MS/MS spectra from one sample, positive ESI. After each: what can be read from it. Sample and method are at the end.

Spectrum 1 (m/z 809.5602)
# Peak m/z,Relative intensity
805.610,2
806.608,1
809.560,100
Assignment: Ion formula probably C40H82NaO14+. This ion alone may not settle the call. RT 7.0 min.

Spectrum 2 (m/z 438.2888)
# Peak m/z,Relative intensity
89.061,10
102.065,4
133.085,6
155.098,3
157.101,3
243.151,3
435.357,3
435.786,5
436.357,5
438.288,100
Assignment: Fragments with one fitting formula: 157.101 C12H13+. RT 7.0 min.

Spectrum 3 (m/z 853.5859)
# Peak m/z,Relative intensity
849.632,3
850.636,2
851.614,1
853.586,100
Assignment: Ion formula probably C42H86NaO15+. This ion alone may not settle the call. RT 6.9 min.

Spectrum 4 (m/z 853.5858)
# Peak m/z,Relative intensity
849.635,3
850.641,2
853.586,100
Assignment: Ion formula probably C42H86NaO15+. This ion alone may not settle the call. RT 7.0 min.

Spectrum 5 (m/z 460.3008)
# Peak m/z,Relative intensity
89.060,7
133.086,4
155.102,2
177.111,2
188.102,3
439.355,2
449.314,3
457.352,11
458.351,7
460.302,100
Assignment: Fragments with one fitting formula: 89.060 C4H9O2+. Possible markers: 89.060 (polyethylene glycol unit). RT 7.0 min.

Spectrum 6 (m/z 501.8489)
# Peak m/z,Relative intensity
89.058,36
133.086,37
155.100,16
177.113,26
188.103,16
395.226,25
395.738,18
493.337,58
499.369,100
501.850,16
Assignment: No annotation. RT 6.9 min.

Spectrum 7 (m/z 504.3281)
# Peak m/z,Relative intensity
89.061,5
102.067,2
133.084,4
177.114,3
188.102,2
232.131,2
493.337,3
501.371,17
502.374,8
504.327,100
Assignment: Unassigned. RT 6.9 min.

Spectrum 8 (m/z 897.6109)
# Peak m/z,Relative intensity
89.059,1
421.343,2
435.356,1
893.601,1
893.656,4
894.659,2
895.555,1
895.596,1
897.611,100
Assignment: Ion formula probably C44H90NaO16+. This ion alone may not settle the call. RT 7.0 min.
